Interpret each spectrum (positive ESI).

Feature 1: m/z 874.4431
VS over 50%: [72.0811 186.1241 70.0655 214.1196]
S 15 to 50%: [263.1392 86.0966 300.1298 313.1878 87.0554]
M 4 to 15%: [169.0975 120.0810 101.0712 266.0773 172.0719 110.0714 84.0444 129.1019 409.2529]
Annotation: Tentative composition C39H60N11O12+. Estimated probability 0.69. Elutes at 2.9 min.
Annotated peaks: m/z 70.0655 C4H8N+; m/z 72.0811 C4H10N+; m/z 84.0444 C4H6NO+; m/z 86.0966 C5H12N+; m/z 87.0554 C3H7N2O+; m/z 101.0712 C4H9N2O+; m/z 110.0714 C5H8N3+; m/z 120.0810 C8H10N+; m/z 129.1019 C6H13N2O+; m/z 169.0975 C8H13N2O2+; m/z 172.0719 C6H10N3O3+; m/z 186.1241 C8H16N3O2+; m/z 214.1196 C9H16N3O3+; m/z 263.1392 C14H19N2O3+; m/z 266.0773 C11H12N3O5+

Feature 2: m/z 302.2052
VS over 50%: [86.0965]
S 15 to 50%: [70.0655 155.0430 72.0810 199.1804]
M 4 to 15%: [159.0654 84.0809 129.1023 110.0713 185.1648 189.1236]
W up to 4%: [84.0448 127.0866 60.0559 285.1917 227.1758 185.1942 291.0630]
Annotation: Fragments with one fitting formula: 86.0965 C5H12N+, 84.0809 C5H10N+, 72.0810 C4H10N+, 70.0655 C4H8N+. Elutes at 0.8 min.

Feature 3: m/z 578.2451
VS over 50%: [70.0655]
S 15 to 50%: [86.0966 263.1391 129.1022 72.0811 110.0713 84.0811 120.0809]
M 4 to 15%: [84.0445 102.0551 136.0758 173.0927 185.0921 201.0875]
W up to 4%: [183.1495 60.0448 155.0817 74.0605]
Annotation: Fragments with one fitting formula: 173.0927 C7H13N2O3+, 136.0758 C8H10NO+, 129.1022 C6H13N2O+, 120.0809 C8H10N+, 110.0713 C5H8N3+, 102.0551 C4H8NO2+, 86.0966 C5H12N+, 84.0811 C5H10N+, 84.0445 C4H6NO+, 72.0811 C4H10N+, 70.0655 C4H8N+. Formula candidates: C26H36N5O10+ (score 0.13, explains 100%). Elutes at 2.7 min.

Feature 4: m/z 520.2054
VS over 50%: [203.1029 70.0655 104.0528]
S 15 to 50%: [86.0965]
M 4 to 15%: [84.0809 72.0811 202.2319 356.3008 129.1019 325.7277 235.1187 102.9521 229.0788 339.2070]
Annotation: Fragments with one fitting formula: 129.1019 C6H13N2O+, 86.0965 C5H12N+, 84.0809 C5H10N+, 72.0811 C4H10N+, 70.0655 C4H8N+. Elutes at 0.7 min.

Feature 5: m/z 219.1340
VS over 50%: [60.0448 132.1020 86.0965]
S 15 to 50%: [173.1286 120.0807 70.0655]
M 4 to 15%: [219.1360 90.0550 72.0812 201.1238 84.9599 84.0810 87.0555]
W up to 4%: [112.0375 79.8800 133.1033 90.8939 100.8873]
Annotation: Ion C9H19N2O4+, likely [M+H]+ of C9H18N2O4; structure open. Likely class: Carboxylic acids and derivatives. Estimated probability 0.97. Elutes at 0.9 min.
Annotated peaks: m/z 60.0448 C2H6NO+; m/z 70.0655 C4H8N+; m/z 72.0812 C4H10N+; m/z 84.0810 C5H10N+; m/z 86.0965 C5H12N+; m/z 87.0555 C3H7N2O+; m/z 90.0550 C3H8NO2+; m/z 120.0807 C8H10N+ (CH9NO4 lost); m/z 132.1020 C6H14NO2+ (C3H5NO2 lost); m/z 173.1286 C8H17N2O2+ (CH2O2 lost); m/z 201.1238 C9H17N2O3+ (H2O lost); m/z 219.1360 precursor
Possible structures for C9H18N2O4 [M+H]+ (probability): Serylleucine, CC(C)CC(NC(=O)C(N)CO)C(=O)O, p=0.30; Ser-Ile, CCC(C)C(NC(=O)C(N)CO)C(=O)O, p=0.13; other, p=0.57

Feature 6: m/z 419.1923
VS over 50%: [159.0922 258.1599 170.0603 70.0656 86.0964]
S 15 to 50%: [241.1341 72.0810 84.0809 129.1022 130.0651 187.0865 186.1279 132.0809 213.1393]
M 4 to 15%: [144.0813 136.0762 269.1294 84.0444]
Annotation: Tentatively CC(C)C(NC(=O)C(N)Cc1c[nH]c2ccccc12)C(=O)NC(CC(=O)O)C(=O)O or a related isomer (C20H26N4O6, [M+H]+). Likely class: Polypeptides. Estimated probability 0.64. Elutes at 2.0 min.
Annotated peaks: m/z 70.0656 C4H8N+; m/z 72.0810 C4H10N+; m/z 84.0444 C4H6NO+; m/z 84.0809 C5H10N+; m/z 86.0964 C5H12N+; m/z 129.1022 C6H13N2O+; m/z 130.0651 C9H8N+; m/z 132.0809 C9H10N+; m/z 136.0762 C8H10NO+; m/z 144.0813 C10H10N+; m/z 159.0922 C10H11N2+; m/z 170.0603 C11H8NO+; m/z 186.1279 C13H16N+; m/z 187.0865 C11H11N2O+; m/z 213.1393 C14H17N2+; m/z 241.1341 C15H17N2O+; m/z 258.1599 C15H20N3O+; m/z 269.1294 C16H17N2O2+
Possible structures for C20H26N4O6 [M+H]+ (probability): CC(C)C(NC(=O)C(N)Cc1c[nH]c2ccccc12)C(=O)NC(CC(=O)O)C(=O)O, p=0.64; other, p=0.36

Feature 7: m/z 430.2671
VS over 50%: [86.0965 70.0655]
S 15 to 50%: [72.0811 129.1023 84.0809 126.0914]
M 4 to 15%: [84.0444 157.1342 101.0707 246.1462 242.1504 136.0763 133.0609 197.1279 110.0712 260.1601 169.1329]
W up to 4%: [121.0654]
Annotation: Tentative composition C19H36N5O6+. Estimated probability 0.68. Elutes at 2.0 min.
Annotated peaks: m/z 70.0655 C4H8N+; m/z 72.0811 C4H10N+; m/z 84.0444 C4H6NO+; m/z 84.0809 C5H10N+; m/z 86.0965 C5H12N+; m/z 101.0707 C4H9N2O+; m/z 110.0712 C5H8N3+; m/z 126.0914 C7H12NO+; m/z 129.1023 C6H13N2O+; m/z 133.0609 C4H9N2O3+; m/z 136.0763 C8H10NO+; m/z 157.1342 C8H17N2O+; m/z 169.1329 C9H17N2O+; m/z 197.1279 C10H17N2O2+; m/z 242.1504 C11H20N3O3+; m/z 260.1601 C11H22N3O4+

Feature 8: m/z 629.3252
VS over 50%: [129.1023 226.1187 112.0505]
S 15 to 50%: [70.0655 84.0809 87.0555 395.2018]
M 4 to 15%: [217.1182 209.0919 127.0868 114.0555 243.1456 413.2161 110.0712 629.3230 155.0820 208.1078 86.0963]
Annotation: Tentatively the lipid CAR 7:1;O2 (C14H25NO6, [2M+Na]+). Another ion of the same compound would help confirm this. Estimated probability 0.56. Elutes at 0.5 min.
Annotated peaks: m/z 70.0655 C4H8N+; m/z 84.0809 C5H10N+; m/z 86.0963 C5H12N+; m/z 87.0555 C3H7N2O+; m/z 127.0868 C6H11N2O+; m/z 129.1023 C6H13N2O+; m/z 155.0820 C7H11N2O2+; m/z 209.0919 C10H13N2O3+; m/z 217.1182 C9H17N2O4+; m/z 395.2018 C16H31N2O9+; m/z 629.3230 precursor

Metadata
Organism: Mus musculus
Mass spectrometer: Q Exactive
Preparation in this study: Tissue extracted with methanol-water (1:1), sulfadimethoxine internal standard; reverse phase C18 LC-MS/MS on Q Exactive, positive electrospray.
Extract: methanol-water (1:1)
Method: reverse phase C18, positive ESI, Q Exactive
Data set: ABX 3D Mouse Plates 1-16
Tags: 3DMouse
Repository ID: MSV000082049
